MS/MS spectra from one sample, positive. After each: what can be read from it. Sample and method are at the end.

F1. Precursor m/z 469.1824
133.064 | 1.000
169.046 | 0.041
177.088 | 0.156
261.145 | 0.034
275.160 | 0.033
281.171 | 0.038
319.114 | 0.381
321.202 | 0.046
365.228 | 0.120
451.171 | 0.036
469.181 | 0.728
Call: Tentative composition C24H30NaO8+. This scan alone may not settle the call. Observed at 9.1 min.
Fragment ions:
m/z 469.181 C24H30NaO8+ (precursor)
m/z 319.114 C15H20NaO6+ loss of C9H10O2
m/z 177.088 C9H14NaO2+
m/z 169.046 C6H10NaO4+
m/z 133.064 C9H9O+

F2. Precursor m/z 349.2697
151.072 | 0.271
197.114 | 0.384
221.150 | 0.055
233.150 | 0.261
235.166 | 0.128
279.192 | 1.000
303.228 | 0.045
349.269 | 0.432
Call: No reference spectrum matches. No confident formula. Observed at 9.4 min.

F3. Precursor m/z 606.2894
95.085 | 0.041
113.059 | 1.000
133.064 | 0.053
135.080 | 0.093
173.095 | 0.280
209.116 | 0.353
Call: C31H44NO11+; most likely C31H40O11 as [M+NH4]+. No structure assigned. Class: Benzene and substituted derivatives. Observed at 9.1 min.
Fragment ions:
m/z 209.116 C12H17O3+
m/z 173.095 C12H13O+
m/z 135.080 C9H11O+
m/z 133.064 C9H9O+
m/z 113.059 C6H9O2+
m/z 95.085 C7H11+

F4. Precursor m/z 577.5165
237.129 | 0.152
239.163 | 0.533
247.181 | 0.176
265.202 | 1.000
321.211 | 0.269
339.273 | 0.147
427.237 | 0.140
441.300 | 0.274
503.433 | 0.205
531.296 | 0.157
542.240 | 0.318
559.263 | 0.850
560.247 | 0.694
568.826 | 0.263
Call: Ion formula C37H69O4+; adduct and structure open. This scan alone may not settle the call. Much of the strong signal is not assigned to this ion. Observed at 9.7 min.

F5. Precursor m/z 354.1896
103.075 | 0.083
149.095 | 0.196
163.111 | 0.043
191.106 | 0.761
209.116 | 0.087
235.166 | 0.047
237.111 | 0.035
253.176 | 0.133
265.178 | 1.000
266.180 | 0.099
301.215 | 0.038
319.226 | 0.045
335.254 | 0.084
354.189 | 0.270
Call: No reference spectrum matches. Ranked ion formulas (unconfirmed): C18H28NO6+ (score 0.88, explains 65%). If right, neutral C18H27NO6, [M+H]+. Under C18H28NO6+: fragments: 265.178 C16H25O3+, 209.116 C12H17O3+, 191.106 C12H15O2+, 163.111 C11H15O+, 149.095 C10H13O+, 103.075 C5H11O2+. Observed at 9.4 min.

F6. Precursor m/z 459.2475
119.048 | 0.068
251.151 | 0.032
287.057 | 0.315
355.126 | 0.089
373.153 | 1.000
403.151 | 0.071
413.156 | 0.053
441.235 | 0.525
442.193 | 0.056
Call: Ion formula C25H35N2O6+; adduct and structure open. This scan alone may not settle the call. Observed at 9.4 min.

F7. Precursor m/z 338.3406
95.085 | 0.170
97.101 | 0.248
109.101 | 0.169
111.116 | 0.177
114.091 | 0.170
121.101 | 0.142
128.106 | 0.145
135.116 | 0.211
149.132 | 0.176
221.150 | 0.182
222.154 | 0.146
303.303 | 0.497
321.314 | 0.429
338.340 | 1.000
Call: Tentatively the lipid FA 22:1 amide (C22H43NO, [M+H]+). Observed at 9.8 min.
Fragment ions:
m/z 338.340 C22H44NO+ (precursor)
m/z 321.314 C22H41O+ loss of NH3
m/z 303.303 C22H39+ loss of H2O + NH3
m/z 149.132 C11H17+ loss of C11H27NO
m/z 135.116 C10H15+
m/z 128.106 C7H14NO+
m/z 121.101 C9H13+
m/z 114.091 C6H12NO+
m/z 111.116 C8H15+
m/z 109.101 C8H13+
m/z 97.101 C7H13+
m/z 95.085 C7H11+

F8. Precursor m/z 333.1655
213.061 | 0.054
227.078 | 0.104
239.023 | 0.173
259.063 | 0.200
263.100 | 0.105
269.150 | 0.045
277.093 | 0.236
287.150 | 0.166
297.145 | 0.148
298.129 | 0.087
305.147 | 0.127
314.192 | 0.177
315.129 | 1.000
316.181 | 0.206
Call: Tentative composition C17H26NaO5+. This scan alone may not settle the call. Much of the strong signal is not assigned to this ion. Observed at 9.5 min.

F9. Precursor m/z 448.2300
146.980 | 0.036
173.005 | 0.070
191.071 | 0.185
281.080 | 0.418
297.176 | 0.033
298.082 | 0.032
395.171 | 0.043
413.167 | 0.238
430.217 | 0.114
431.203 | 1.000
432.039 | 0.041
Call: C24H34NO7+; most likely C24H30O7 as [M+NH4]+. No structure assigned. This scan alone may not settle the call. Observed at 9.3 min.
Fragment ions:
m/z 431.203 C24H31O7+ loss of NH3

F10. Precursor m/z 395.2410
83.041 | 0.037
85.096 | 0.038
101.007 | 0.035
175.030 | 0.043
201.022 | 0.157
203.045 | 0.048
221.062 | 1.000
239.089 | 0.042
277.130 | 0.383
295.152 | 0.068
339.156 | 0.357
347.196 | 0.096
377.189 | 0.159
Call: Tentative composition C22H35O6+. This ion alone may not settle the call. Much of the strong signal is not assigned to this ion. Observed at 9.7 min.

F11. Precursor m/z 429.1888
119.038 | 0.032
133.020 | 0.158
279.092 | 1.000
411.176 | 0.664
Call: Ion formula C24H29O7+; adduct and structure open. This scan alone may not settle the call. Much of the strong signal is not assigned to this ion. Observed at 9.6 min.

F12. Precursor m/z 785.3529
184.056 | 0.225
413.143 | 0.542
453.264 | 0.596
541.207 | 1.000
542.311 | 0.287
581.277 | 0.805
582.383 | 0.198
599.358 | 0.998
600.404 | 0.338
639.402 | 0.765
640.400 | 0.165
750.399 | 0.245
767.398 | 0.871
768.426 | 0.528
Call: Ion formula C36H58NaO17+; adduct and structure open. This scan alone may not settle the call. Observed at 9.1 min.

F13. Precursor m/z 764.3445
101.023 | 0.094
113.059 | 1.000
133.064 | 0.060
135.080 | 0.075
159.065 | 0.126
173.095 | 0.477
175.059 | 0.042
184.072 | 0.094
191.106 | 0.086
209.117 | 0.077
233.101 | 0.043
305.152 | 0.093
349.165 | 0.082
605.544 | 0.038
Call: C38H54NO15+; most likely C38H50O15 as [M+NH4]+. No structure assigned. Observed at 9.5 min.
Fragment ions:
m/z 349.165 C19H25O6+
m/z 305.152 C21H21O2+
m/z 233.101 C10H17O6+
m/z 209.117 C12H17O3+
m/z 191.106 C12H15O2+
m/z 175.059 C7H11O5+
m/z 173.095 C12H13O+
m/z 159.065 C7H11O4+
m/z 135.080 C9H11O+
m/z 133.064 C9H9O+
m/z 113.059 C6H9O2+
m/z 101.023 C4H5O3+

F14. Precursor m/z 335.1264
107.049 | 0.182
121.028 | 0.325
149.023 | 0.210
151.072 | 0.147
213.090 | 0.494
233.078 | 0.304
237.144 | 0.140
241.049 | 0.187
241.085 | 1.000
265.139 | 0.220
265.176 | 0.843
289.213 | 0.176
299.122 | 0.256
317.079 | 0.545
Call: Tentative composition C21H19O4+. Observed at 9.3 min.

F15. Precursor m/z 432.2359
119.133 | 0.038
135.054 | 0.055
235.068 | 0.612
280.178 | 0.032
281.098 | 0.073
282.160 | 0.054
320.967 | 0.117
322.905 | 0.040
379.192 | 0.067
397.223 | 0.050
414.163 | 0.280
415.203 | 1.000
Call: Tentative composition C24H34NO6+. This scan alone may not settle the call. Much of the strong signal is not assigned to this ion. Observed at 9.9 min.

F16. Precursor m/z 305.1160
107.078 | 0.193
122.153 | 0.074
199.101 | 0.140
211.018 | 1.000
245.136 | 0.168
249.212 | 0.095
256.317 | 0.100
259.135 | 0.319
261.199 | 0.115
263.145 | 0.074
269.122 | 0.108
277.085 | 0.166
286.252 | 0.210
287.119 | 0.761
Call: Ion formula C20H17O3+; adduct and structure open. This scan alone may not settle the call. Much of the strong signal is not assigned to this ion. Observed at 9.2 min.

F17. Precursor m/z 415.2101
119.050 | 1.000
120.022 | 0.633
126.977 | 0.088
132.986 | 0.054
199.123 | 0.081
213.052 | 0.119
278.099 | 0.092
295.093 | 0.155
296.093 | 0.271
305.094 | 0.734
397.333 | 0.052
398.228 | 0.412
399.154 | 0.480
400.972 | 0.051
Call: Tentative composition C24H31O6+. This scan alone may not settle the call. Much of the strong signal is not assigned to this ion. Observed at 9.8 min.

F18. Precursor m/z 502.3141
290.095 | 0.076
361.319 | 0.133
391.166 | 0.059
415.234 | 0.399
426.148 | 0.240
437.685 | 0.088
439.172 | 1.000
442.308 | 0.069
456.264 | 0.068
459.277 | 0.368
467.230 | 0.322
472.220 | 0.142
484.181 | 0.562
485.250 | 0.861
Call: Ion formula C29H44NO6+; adduct and structure open. This scan alone may not settle the call. Much of the strong signal is not assigned to this ion. Observed at 9.9 min.

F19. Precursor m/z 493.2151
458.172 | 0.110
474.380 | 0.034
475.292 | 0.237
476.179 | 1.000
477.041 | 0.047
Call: Tentative composition C24H33N2O9+. This scan alone may not settle the call. Observed at 9.8 min.

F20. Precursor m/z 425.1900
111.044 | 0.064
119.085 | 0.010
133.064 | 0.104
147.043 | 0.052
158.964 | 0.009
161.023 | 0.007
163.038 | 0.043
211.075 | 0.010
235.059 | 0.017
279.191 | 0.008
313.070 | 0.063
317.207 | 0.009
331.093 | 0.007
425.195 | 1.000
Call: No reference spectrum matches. Ranked ion formulas (unconfirmed): C20H29N2O8+ (score 0.16, explains 76%). Fragments with one fitting formula: 119.085 C9H11+, 111.044 C6H7O2+. Observed at 9.7 min.

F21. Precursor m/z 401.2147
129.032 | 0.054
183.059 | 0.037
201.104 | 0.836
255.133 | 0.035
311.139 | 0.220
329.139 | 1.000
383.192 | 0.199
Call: Ion formula C20H33O8+; adduct and structure open. This scan alone may not settle the call. Much of the strong signal is not assigned to this ion. Observed at 9.5 min.

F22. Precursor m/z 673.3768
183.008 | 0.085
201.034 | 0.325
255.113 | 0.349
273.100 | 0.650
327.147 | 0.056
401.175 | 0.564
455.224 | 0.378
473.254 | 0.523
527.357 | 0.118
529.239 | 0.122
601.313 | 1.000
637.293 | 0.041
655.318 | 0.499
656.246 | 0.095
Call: Tentative composition C34H57O13+. This scan alone may not settle the call. Much of the strong signal is not assigned to this ion. Observed at 9.8 min.

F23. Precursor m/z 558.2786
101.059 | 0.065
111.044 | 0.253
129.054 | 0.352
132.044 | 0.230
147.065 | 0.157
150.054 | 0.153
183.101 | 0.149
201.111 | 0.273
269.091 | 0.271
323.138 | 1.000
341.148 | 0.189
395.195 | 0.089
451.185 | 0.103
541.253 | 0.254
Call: C29H40N3O8+; most likely C29H36N2O8 as [M+NH4]+. No structure assigned. Observed at 9.9 min.
Fragment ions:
m/z 541.253 C29H37N2O8+ loss of NH3
m/z 395.195 C23H27N2O4+ loss of C6H13NO4
m/z 341.148 C19H21N2O4+
m/z 323.138 C19H19N2O3+
m/z 269.091 C15H13N2O3+
m/z 201.111 C10H17O4+
m/z 183.101 C10H15O3+
m/z 150.054 C8H8NO2+
m/z 147.065 C6H11O4+
m/z 132.044 C8H6NO+
m/z 129.054 C6H9O3+
m/z 111.044 C6H7O2+
m/z 101.059 C5H9O2+

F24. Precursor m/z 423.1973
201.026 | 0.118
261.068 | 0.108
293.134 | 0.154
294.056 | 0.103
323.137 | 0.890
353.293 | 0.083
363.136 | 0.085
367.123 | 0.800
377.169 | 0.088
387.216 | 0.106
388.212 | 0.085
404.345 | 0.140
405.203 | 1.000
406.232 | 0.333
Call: Ion formula C20H32NaO8+; adduct and structure open. This ion alone may not settle the call. Observed at 9.6 min.

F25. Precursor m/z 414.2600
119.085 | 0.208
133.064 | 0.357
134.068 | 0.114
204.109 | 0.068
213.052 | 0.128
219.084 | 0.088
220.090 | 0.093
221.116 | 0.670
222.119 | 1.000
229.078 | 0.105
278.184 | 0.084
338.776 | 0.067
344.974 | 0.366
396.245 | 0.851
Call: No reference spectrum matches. No confident formula. Fragments with one fitting formula: 119.085 C9H11+. Observed at 9.7 min.

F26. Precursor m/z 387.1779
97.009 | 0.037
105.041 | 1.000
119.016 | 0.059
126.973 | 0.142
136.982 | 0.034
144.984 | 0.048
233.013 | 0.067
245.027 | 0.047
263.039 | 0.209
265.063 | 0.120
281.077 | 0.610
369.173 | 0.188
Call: Tentative composition C22H27O6+. This scan alone may not settle the call. Much of the strong signal is not assigned to this ion. Observed at 9.5 min.

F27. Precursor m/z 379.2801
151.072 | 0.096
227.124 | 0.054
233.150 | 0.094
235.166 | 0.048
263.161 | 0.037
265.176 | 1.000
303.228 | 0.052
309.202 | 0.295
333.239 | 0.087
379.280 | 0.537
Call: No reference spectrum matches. Ranked ion formulas (unconfirmed): C21H40NaO4+ (score 0.22, explains 100%). Observed at 9.4 min.

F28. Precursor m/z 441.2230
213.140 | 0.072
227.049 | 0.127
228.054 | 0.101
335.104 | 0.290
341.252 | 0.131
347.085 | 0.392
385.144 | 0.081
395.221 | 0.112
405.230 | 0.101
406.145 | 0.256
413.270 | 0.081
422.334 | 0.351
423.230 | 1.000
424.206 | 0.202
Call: Tentative composition C24H34NaO6+. Much of the strong signal is not assigned to this ion. Observed at 9.6 min.

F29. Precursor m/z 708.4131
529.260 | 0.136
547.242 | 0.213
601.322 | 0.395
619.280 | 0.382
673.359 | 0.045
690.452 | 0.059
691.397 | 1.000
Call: Ion formula C34H62NO14+; adduct and structure open. This scan alone may not settle the call. Much of the strong signal is not assigned to this ion. Observed at 9.2 min.

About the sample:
Organism: Homo sapiens
Instrument: LTQ Orbitrap Velos
Preparation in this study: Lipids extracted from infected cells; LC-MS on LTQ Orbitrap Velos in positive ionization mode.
Material: cells
Dose: MOI 5
Method: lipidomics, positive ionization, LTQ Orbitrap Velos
Strain: 2B4
Time: 24 h post-infection
Treatment: mock infection
Data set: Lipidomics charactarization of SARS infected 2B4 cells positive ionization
Tags: proteomics
Repository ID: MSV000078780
